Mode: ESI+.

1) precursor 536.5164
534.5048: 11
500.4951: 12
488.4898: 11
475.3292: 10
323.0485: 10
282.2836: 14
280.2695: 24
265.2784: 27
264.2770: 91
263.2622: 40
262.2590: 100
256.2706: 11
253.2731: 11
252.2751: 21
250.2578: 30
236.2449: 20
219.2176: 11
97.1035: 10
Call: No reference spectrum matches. No confident formula. Mass differences fit 2 H2O to 500.4951. tR 749 s.

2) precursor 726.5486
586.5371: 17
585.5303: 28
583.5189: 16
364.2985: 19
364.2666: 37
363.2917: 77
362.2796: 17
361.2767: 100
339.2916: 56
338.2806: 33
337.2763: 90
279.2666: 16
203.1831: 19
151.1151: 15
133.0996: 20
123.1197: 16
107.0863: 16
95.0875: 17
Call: Best ion formula, uncertain: C41H76NO9+. This scan alone may not settle the call. tR 760 s.
Peak formulas, by exact mass: 586.5371 C35H72NO5+; 364.2985 C26H38N+; 364.2666 C18H38NO6+; 363.2917 C26H37N+•; 361.2767 C26H35N+•; 339.2916 C24H37N+•; 337.2763 C24H35N+•; 279.2666 C19H35O+; 133.0996 C10H13+

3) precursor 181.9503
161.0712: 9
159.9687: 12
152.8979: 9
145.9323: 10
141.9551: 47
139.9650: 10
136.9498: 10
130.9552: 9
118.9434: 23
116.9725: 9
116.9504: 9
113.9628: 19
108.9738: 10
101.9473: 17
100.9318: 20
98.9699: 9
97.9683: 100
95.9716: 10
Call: Reads as inorganic or metal-containing ion. tR 1007 s.

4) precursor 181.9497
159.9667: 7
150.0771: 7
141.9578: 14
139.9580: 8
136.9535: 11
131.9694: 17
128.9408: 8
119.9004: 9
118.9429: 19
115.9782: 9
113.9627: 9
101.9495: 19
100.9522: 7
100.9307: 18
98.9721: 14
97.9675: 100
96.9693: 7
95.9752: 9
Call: Reads as inorganic or metal-containing ion. tR 1005 s.

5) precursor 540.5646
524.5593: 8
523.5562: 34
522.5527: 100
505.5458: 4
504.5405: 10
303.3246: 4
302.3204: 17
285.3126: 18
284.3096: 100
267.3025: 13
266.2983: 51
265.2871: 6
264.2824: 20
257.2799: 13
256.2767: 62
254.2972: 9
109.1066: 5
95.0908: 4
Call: Best ion formula, uncertain: C35H74NO2+. tR 777 s.

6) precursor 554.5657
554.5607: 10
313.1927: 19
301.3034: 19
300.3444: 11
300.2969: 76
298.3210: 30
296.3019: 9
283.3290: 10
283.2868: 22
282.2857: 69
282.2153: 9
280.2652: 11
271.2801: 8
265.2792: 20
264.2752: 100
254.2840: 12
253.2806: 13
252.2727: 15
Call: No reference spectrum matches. No confident formula. tR 750 s.

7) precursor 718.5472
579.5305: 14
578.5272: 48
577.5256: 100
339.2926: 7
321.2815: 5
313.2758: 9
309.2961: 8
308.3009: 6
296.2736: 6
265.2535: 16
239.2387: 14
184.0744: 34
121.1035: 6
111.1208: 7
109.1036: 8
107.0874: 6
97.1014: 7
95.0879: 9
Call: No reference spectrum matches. No confident formula. Mass differences fit C2H8NO4P to 577.5256. Fragments with one fitting formula: 97.1014 C7H13+. tR 767 s.

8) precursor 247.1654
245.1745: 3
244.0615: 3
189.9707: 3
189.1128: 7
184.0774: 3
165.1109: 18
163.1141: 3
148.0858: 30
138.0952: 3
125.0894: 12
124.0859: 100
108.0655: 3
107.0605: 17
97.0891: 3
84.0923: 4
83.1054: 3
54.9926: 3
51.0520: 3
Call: Best ion formula, uncertain: C12H19N6+. tR 980 s.
Peak formulas, by exact mass: 189.1128 C10H13N4+ (C2H6N2 lost); 148.0858 C8H10N3+ (C4H9N3 lost); 124.0859 C6H10N3+; 107.0605 C6H7N2+

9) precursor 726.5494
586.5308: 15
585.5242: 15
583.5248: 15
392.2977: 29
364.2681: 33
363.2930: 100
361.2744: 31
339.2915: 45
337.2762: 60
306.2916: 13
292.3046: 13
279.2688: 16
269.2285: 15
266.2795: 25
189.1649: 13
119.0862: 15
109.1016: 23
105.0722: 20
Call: Best ion formula, uncertain: C41H76NO9+. tR 762 s.
Peak formulas, by exact mass: 586.5308 C39H70O3+•; 585.5242 C39H69O3+; 583.5248 C36H71O5+; 392.2977 C20H42NO6+; 364.2681 C18H38NO6+; 361.2744 C26H35N+•; 339.2915 C24H37N+•; 337.2762 C24H35N+•; 109.1016 C8H13+

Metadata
Organism: Homo sapiens
Acquired on: maXis
Material: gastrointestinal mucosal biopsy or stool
Method: organic extract, maXis
Dataset: Human dataset
